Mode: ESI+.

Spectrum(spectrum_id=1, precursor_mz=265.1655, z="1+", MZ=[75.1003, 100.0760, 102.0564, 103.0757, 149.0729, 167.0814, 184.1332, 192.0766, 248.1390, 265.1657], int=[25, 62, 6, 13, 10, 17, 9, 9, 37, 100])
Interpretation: Likely formula C13H20N4O2 ([M+H]+, ion C13H21N4O2+). Estimated probability 0.73. Retention 2.2 min.
Peaks: m/z 100.0760 C5H10NO+ | m/z 103.0757 C5H11O2+ | m/z 167.0814 C8H11N2O2+ loss of C5H10N2 | m/z 184.1332 C10H18NO2+ loss of C3H3N3 | m/z 192.0766 C9H10N3O2+ loss of C4H11N | m/z 248.1390 C13H18N3O2+ loss of NH3 | m/z 265.1657 C13H21N4O2+ (precursor)

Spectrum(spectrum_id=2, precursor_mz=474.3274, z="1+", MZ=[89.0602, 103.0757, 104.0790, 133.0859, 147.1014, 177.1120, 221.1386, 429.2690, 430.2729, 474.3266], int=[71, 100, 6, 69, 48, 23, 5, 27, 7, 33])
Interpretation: Likely formula C21H44O10 ([M+NH4]+, ion C21H48NO10+). This scan alone may not settle the call. Estimated probability 0.91. Retention 2.5 min.
Peaks: m/z 89.0602 C4H9O2+ | m/z 103.0757 C5H11O2+ | m/z 147.1014 C7H15O3+ | m/z 177.1120 C8H17O4+ | m/z 221.1386 C10H21O5+ | m/z 429.2690 C19H41O10+ loss of C2H7N | m/z 474.3266 C21H48NO10+ (precursor)

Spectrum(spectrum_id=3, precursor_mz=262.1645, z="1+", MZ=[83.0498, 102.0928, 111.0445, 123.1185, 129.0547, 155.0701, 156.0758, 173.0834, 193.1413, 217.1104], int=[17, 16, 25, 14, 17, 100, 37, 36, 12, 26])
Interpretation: Ion formula probably C12H24NO5+. This scan alone may not settle the call. Some main peaks are unassigned, so the spectrum may be mixed. Retention 2.3 min.

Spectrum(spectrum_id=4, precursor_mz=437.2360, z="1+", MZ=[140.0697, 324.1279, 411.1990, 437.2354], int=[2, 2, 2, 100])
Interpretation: Ion formula C18H38NaO10+; adduct and structure open. This ion alone may not settle the call. Retention 2.2 min.

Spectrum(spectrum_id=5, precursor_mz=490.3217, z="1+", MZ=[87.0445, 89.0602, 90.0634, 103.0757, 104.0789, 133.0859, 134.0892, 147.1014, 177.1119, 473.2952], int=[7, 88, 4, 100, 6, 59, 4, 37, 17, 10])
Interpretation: [M+NH4]+ of C21H44O11, probably COCCOCCOCCOCCOCCOCCOCCOCCOCCOCCO. Estimated probability 0.75. Retention 2.6 min.
Peaks: m/z 87.0445 C4H7O2+ | m/z 89.0602 C4H9O2+ | m/z 103.0757 C5H11O2+ (*CCOCCOC) | m/z 147.1014 C7H15O3+ (*CCOCCOCCOC) | m/z 177.1119 C8H17O4+ | m/z 473.2952 C21H45O11+ loss of NH3
Chance of each structure for C21H44O11 [M+NH4]+: 0.75 COCCOCCOCCOCCOCCOCCOCCOCCOCCOCCO | 0.25 other

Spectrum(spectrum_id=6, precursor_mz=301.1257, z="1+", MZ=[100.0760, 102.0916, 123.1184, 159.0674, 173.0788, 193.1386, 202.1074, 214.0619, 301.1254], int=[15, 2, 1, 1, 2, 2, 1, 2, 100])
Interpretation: Ion formula probably C13H18N4NaO3+. This ion alone may not settle the call. Estimated probability 0.60. Retention 2.2 min.
Peaks: m/z 100.0760 C5H10NO+ | m/z 102.0916 C5H12NO+ | m/z 214.0619 C11H8N3O2+ loss of C2H10NNaO | m/z 301.1254 C13H18N4NaO3+ (precursor)

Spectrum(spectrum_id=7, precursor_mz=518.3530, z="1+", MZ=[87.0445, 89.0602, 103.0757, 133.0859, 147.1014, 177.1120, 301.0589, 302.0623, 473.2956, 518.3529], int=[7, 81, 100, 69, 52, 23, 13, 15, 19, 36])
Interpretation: Candidate ion formulas, none certain: C27H52NO6S+ 0.09. Precursor loses C2H7N to 473.2956. Fragments with one fitting formula: 89.0602 C4H9O2+, 87.0445 C4H7O2+. Possible markers: 89.0602 (polyethylene glycol unit). Retention 2.6 min.

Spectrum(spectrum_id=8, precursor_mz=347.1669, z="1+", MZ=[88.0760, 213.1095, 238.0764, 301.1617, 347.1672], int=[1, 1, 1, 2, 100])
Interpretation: Likely formula C14H28O8 ([M+Na]+, ion C14H28NaO8+). This ion alone may not settle the call. Estimated probability 0.71. Retention 2.5 min.
Peaks: m/z 213.1095 C9H18NaO4+ | m/z 301.1617 C13H26NaO6+ loss of CH2O2 | m/z 347.1672 C14H28NaO8+ (precursor)

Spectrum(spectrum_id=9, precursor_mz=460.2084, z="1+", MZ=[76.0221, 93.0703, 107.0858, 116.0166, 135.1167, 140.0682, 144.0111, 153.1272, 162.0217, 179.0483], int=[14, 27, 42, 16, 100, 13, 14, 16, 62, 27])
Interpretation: Likely formula C20H33N3O7S ([M+H]+, ion C20H34N3O7S+). Estimated probability 0.75. Retention 2.3 min.
Peaks: m/z 76.0221 C2H6NS+ | m/z 93.0703 C7H9+ | m/z 107.0858 C8H11+ | m/z 116.0166 C4H6NOS+ | m/z 135.1167 C10H15+ | m/z 144.0111 C5H6NO2S+ | m/z 153.1272 C10H17O+ | m/z 162.0217 C5H8NO3S+

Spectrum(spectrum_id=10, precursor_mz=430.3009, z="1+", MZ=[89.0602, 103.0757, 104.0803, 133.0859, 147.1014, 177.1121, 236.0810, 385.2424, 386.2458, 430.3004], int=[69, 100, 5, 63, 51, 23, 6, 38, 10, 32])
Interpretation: Precursor loses C2H7N to 385.2424. Fragments with one fitting formula: 89.0602 C4H9O2+. Possible markers: 89.0602 (polyethylene glycol unit). Retention 2.4 min.

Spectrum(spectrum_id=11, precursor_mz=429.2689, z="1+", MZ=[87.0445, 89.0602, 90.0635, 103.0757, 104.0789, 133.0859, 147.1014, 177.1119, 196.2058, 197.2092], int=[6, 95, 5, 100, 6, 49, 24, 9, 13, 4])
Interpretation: [M+H]+ of C19H40O10, probably nonaethylene glycol monomethyl ether, COCCOCCOCCOCCOCCOCCOCCOCCOCCO. Estimated probability 0.76. Retention 2.5 min.
Peaks: m/z 87.0445 C4H7O2+ | m/z 89.0602 C4H9O2+ | m/z 103.0757 C5H11O2+ (*CCOCCOC) | m/z 147.1014 C7H15O3+ (*CCOCCOCCOC) | m/z 177.1119 C8H17O4+
Chance of each structure for C19H40O10 [M+H]+: 0.76 nonaethylene glycol monomethyl ether, COCCOCCOCCOCCOCCOCCOCCOCCOCCO | 0.24 other

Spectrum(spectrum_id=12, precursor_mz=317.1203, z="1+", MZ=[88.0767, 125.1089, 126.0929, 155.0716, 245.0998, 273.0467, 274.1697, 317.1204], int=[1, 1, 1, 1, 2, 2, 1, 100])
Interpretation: Ion formula probably C12H22NaO8+. This scan alone may not settle the call. Retention 2.3 min.

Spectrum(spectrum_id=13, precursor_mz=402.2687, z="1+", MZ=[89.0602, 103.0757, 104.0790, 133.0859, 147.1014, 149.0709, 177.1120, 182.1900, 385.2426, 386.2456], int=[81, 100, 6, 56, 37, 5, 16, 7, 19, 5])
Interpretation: [M+NH4]+ of C17H36O9, probably COCCOCCOCCOCCOCCOCCOCCOCCO. Likely class: Organooxygen compounds. Estimated probability 0.77. Retention 2.4 min.
Peaks: m/z 89.0602 C4H9O2+ | m/z 103.0757 C5H11O2+ (*CCOCCOC) | m/z 147.1014 C7H15O3+ (*CCOCCOCCOC) | m/z 177.1120 C8H17O4+ | m/z 182.1900 C12H24N+ | m/z 385.2426 C17H37O9+ loss of NH3
Chance of each structure for C17H36O9 [M+NH4]+: 0.77 COCCOCCOCCOCCOCCOCCOCCOCCO | 0.23 other

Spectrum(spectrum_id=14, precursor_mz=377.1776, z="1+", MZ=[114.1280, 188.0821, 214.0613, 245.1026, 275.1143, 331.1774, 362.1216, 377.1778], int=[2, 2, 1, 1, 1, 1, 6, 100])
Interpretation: Ion formula C15H30NaO9+; adduct and structure open. This ion alone may not settle the call. Retention 2.2 min.

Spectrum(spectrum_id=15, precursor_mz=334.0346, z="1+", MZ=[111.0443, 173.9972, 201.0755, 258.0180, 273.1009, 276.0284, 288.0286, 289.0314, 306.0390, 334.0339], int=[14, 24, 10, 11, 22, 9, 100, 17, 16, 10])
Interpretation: Probably not a sample metabolite as such: iron adduct ion, FeC11H18O8+. This scan alone may not settle the call. Estimated probability 0.79. Retention 2.6 min.

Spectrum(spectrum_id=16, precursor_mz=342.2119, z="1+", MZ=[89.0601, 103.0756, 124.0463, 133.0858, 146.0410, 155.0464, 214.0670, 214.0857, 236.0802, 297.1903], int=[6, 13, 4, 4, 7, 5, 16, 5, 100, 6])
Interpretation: Ion formula probably C14H32NO8+. This scan alone may not settle the call. Some main peaks are unassigned, so the spectrum may be mixed. Retention 2.5 min.

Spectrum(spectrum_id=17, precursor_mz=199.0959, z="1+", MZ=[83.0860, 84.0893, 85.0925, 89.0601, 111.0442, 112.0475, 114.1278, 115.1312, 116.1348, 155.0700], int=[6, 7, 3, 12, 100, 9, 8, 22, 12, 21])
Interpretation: Ion formula probably C10H15O4+. Estimated probability 0.69. Retention 2.5 min.
Peaks: m/z 83.0860 C6H11+ | m/z 89.0601 C4H9O2+ | m/z 111.0442 C6H7O2+ loss of C4H8O2

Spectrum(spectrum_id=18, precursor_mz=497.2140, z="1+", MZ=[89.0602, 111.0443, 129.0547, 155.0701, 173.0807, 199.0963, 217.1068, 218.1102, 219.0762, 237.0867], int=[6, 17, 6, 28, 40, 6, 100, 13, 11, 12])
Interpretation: Probably not a sample metabolite as such: magnesium adduct ion, MgC17H37N4O9S+. This scan alone may not settle the call. Estimated probability 0.78. Retention 2.4 min.

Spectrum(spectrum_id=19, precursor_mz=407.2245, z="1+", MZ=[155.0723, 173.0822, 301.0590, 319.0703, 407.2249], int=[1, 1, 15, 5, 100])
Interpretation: Ion formula probably C17H36NaO9+. This ion alone may not settle the call. Retention 2.6 min.

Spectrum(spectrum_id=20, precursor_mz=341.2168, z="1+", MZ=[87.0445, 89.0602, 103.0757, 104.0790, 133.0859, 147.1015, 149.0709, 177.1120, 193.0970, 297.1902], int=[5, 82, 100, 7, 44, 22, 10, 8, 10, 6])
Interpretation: Tentatively COCCOCCOCCOCCOCCOCCOCCO or a related isomer (C15H32O8, [M+H]+). Estimated probability 0.52. Retention 2.2 min.
Peaks: m/z 87.0445 C4H7O2+ | m/z 89.0602 C4H9O2+ | m/z 103.0757 C5H11O2+ | m/z 147.1015 C7H15O3+ | m/z 177.1120 C8H17O4+ | m/z 297.1902 C13H29O7+ loss of C2H4O
Chance of each structure for C15H32O8 [M+H]+: 0.40 COCCOCCOCCOCCOCCOCCOCCO | 0.60 other

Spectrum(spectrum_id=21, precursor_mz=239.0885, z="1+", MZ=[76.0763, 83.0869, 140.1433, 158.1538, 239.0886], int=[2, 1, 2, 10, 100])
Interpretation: Ion formula C10H16NaO5+; adduct and structure open. This ion alone may not settle the call. Retention 2.3 min.

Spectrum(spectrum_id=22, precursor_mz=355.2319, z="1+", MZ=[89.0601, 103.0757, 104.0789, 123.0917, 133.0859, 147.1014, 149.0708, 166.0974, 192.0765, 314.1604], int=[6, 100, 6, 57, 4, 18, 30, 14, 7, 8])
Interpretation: [M+H]+ of C16H34O8; best candidate, uncertain: COCCOCCOCCOCCOCCOCCOCCOC. Estimated probability 0.67. Retention 2.6 min.
Peaks: m/z 89.0601 C4H9O2+ | m/z 103.0757 C5H11O2+ | m/z 147.1014 C7H15O3+
Chance of each structure for C16H34O8 [M+H]+: 0.67 COCCOCCOCCOCCOCCOCCOCCOC | 0.33 other

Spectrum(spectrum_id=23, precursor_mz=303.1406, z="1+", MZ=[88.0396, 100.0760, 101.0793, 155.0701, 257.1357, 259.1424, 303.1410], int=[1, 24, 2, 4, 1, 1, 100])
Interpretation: Ion formula C12H24NaO7+; adduct and structure open. This ion alone may not settle the call. Retention 2.3 min.

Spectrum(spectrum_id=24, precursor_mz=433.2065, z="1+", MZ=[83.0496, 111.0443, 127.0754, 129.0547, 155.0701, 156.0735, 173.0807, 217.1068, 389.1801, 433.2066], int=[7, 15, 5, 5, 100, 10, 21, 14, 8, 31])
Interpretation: [M+H]+ of C20H32O10; best candidate, uncertain: 1,4,7,14,17,20-hexaoxacyclohexacosane-8,13,21,26-tetrone, O=C1CCCCC(=O)OCCOCCOC(=O)CCCCC(=O)OCCOCCO1. Estimated probability 0.67. Retention 2.3 min.
Peaks: m/z 83.0496 C5H7O+ | m/z 111.0443 C6H7O2+ | m/z 127.0754 C7H11O2+ | m/z 129.0547 C6H9O3+ | m/z 173.0807 C8H13O4+ | m/z 217.1068 C10H17O5+ | m/z 389.1801 C18H29O9+ loss of C2H4O | m/z 433.2066 C20H33O10+ (precursor)
Chance of each structure for C20H32O10 [M+H]+: 0.67 1,4,7,14,17,20-hexaoxacyclohexacosane-8,13,21,26-tetrone, O=C1CCCCC(=O)OCCOCCOC(=O)CCCCC(=O)OCCOCCO1 | 0.33 other

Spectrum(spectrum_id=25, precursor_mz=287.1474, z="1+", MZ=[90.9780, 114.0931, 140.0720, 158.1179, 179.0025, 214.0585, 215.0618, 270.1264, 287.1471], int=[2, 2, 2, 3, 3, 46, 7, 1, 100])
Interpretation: Ion formula probably C13H20N4NaO2+. This ion alone may not settle the call. Estimated probability 0.74. Retention 2.2 min.
Peaks: m/z 140.0720 C7H10NO2+ | m/z 158.1179 C8H16NO2+ | m/z 214.0585 C9H9N3NaO2+ loss of C4H11N | m/z 287.1471 C13H20N4NaO2+ (precursor)

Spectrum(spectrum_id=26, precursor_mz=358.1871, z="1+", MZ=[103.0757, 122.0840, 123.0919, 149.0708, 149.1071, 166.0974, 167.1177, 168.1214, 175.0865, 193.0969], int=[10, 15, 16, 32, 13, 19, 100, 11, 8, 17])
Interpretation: Likely formula C18H23N5O3 ([M+H]+, ion C18H24N5O3+). Estimated probability 0.86. Retention 2.5 min.
Peaks: m/z 103.0757 C5H11O2+ | m/z 122.0840 C7H10N2+• | m/z 123.0919 C7H11N2+ | m/z 149.0708 C8H9N2O+ | m/z 149.1071 C9H13N2+ | m/z 166.0974 C8H12N3O+ | m/z 167.1177 C9H15N2O+ | m/z 175.0865 C10H11N2O+ | m/z 193.0969 C10H13N2O2+

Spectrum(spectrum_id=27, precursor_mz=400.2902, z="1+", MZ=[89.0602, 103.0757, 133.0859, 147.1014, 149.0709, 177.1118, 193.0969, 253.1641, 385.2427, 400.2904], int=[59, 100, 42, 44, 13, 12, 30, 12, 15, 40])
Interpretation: Fragments with one fitting formula: 89.0602 C4H9O2+. Possible markers: 89.0602 (polyethylene glycol unit). Retention 2.6 min.

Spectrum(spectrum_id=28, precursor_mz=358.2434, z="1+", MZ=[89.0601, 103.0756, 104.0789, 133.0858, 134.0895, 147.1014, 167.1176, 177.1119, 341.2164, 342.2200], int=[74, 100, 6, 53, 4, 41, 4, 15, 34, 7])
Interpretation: [M+NH4]+ of C15H32O8, probably COCCOCCOCCOCCOCCOCCOCCO. Estimated probability 0.76. Retention 2.2 min.
Peaks: m/z 89.0601 C4H9O2+ | m/z 103.0756 C5H11O2+ (*CCOCCOC) | m/z 147.1014 C7H15O3+ (*CCOCCOCCOC) | m/z 177.1119 C8H17O4+ | m/z 341.2164 C15H33O8+ loss of NH3
Chance of each structure for C15H32O8 [M+NH4]+: 0.76 COCCOCCOCCOCCOCCOCCOCCO | 0.24 other

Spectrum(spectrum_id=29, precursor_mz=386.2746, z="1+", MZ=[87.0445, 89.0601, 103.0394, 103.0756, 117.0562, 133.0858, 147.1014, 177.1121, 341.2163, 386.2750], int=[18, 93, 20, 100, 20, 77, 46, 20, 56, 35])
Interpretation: Ion formula probably C17H40NO8+. Estimated probability 0.59. Retention 2.3 min.
Peaks: m/z 87.0445 C4H7O2+ | m/z 89.0601 C4H9O2+ | m/z 103.0394 C4H7O3+ | m/z 103.0756 C5H11O2+ | m/z 147.1014 C7H15O3+ | m/z 177.1121 C8H17O4+ | m/z 341.2163 C15H33O8+ loss of C2H7N | m/z 386.2750 C17H40NO8+ (precursor)

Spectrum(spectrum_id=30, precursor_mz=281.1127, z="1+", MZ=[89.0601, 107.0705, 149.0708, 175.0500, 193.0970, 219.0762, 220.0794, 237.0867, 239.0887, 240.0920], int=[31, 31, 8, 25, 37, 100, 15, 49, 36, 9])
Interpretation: Candidate ion formulas, none certain: C13H17N2O5+ 0.38. Fragments with one fitting formula: 107.0705 C4H11O3+, 89.0601 C4H9O2+. Possible markers: 89.0601 (polyethylene glycol unit). Retention 2.3 min.

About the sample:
Species: Homo sapiens
Acquired on: Q Exactive
Study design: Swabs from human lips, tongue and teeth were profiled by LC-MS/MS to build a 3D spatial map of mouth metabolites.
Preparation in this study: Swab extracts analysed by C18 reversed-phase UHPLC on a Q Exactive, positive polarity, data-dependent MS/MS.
Method: C18 RP-UHPLC, Q Exactive, positive mode
Material: mouth swab
Title: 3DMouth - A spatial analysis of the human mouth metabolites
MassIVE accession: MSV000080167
